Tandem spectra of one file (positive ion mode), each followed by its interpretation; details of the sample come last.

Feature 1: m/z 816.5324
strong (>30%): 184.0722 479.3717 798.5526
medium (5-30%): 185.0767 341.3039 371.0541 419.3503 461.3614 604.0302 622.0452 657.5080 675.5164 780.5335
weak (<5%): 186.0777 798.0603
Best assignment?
Ion formula probably C43H79NO11P+. Observed at 4.2 min.

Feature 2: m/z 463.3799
strong (>30%): 445.3684 [C29H49O3+ loss of H2O] 463.3774 [C29H51O4+ (precursor)]
medium (5-30%): 177.0909 [C11H13O2+] 399.3623 [C28H47O+ loss of CH2O2 + H2O] 403.3578 [C27H47O2+ loss of C2H4O2] 417.3717 [C28H49O2+ loss of CH2O2] 427.3553 [C29H47O2+ loss of 2 H2O]
weak (<5%): 137.0581 139.0765 [C8H11O2+] 149.0945 165.0543 [C9H9O3+] 167.0702 [C9H11O3+] 179.0680 193.0853 193.1238 195.0351 203.1414 269.1464 307.3014 319.2338 333.0399 337.3534 385.3423 389.3036 [C25H41O3+ loss of C4H10O] 435.3790 446.1264 446.3658
Identity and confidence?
Likely formula C29H50O4 ([M+H]+, ion C29H51O4+). Observed at 5.0 min.
Candidates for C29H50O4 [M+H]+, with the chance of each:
  CC1=C(C)C(=O)C2(CCC(C)(O)CCCC(C)CCCC(C)CCCC(C)C)OC2(C)C1=O, p=0.12
  Alpha-Tocospiro A, CC(=O)C1(O)C(C)=C(C)C(=O)C12CCC(C)(CCCC(C)CCCC(C)CCCC(C)C)O2, p=0.11
  CC1=C(CCC(C)(O)CCCC(C)CCCC(C)CCCC(C)C)C(=O)C2(C)OC2(C)C1=O, p=0.11
  CC(=O)C12OC(C)(CCCC(C)CCCC(C)CCCC(C)C)CCC1(O)C(=O)C(C)=C2C, p=0.05
  CC1=C2CCC(C)(CCCC(C)CCCC(C)CCCC(C)C)OC23OC3(C)C(C)(O)C1=O, p=0.03
  not listed, p=0.58

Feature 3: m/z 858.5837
strong (>30%): 772.5519 [C42H79NO9P+ loss of C4H6O2]
medium (5-30%): 184.0732 [C5H15NO4P+] 858.5844 [C46H85NO11P+ (precursor)]
Best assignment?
Likely formula C46H84NO11P ([M+H]+, ion C46H85NO11P+). Observed at 4.5 min.
Candidates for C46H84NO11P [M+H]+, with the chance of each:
  CCCCCCCCCCCCCCCCCC(=O)OCC(COP(=O)([O-])OCC[N+](C)(C)C)OC(=O)CCCC=CCC1C2CC(OO2)C1C=CC(O)CCCCC, p=0.12
  CCC=CCC(O)C=CC1OC(O)CC(O)C1CC=CCCCC(=O)OC(COCCCCCCCCC=CCCCCCCCC)COP(=O)([O-])OCC[N+](C)(C)C, p=0.05
  CCCCCCC=CCCCCCCCCC=COCC(COP(=O)([O-])OCC[N+](C)(C)C)OC(=O)CCCCC(=O)CC1C(O)CC(O)C1C=CC(O)CCCCC, p=0.04
  not listed, p=0.79

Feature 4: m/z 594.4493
strong (>30%): 337.2729 594.4493 [C31H65NO7P+ (precursor)]
medium (5-30%): 184.0723 [C9H12O4+•] 279.0916 337.2217 397.3806 576.4321
weak (<5%): 104.1089 195.0341 219.0620 [C5H16O7P+] 252.9912 295.0373 337.1363 337.3427 411.3906 487.0624
Best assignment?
Tentatively the lipid PC O-23:0 (C31H64NO7P, [M+H]+). Observed at 4.8 min.

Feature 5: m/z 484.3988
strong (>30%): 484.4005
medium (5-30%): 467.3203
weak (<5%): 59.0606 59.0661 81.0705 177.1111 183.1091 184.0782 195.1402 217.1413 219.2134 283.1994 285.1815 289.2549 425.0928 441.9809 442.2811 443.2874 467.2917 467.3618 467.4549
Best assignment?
By mass alone: 81.0705 C6H9+, 59.0606 C2H7N2+. Observed at 3.9 min.

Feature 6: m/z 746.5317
strong (>30%): 338.3426 [C22H44NO+] 675.6777
medium (5-30%): 303.3045 [C22H39+] 321.3158 [C22H41O+] 746.5317 [C40H77NO9P+ (precursor)]
Identity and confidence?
Tentatively the lipid PC 32:2;O (C40H76NO9P, [M+H]+). Observed at 4.5 min.

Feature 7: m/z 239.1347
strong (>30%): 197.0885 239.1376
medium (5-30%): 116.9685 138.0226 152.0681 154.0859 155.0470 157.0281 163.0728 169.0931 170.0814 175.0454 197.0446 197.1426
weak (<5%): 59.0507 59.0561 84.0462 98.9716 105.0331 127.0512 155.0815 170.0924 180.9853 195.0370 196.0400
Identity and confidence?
Precursor loses C3H6 to 197.0885. Observed at 4.9 min.

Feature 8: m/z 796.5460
strong (>30%): 796.5490 [C44H79NO9P+ (precursor)]
medium (5-30%): 184.0729 [C5H15NO4P+] 608.4651 [C32H67NO7P+]
weak (<5%): 590.4537 [C32H65NO6P+] 624.5043 737.4695 794.0317
Best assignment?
Likely formula C44H78NO9P ([M+H]+, ion C44H79NO9P+). Observed at 5.2 min.

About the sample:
Organism or sample type: Rattus norvegicus
Preparation in this study: Lipid extraction from supraspinatus muscle.
Material: supraspinatus muscle
Time: 60 days after surgery
Setting: left shoulder
Health: rotator cuff tear
Project: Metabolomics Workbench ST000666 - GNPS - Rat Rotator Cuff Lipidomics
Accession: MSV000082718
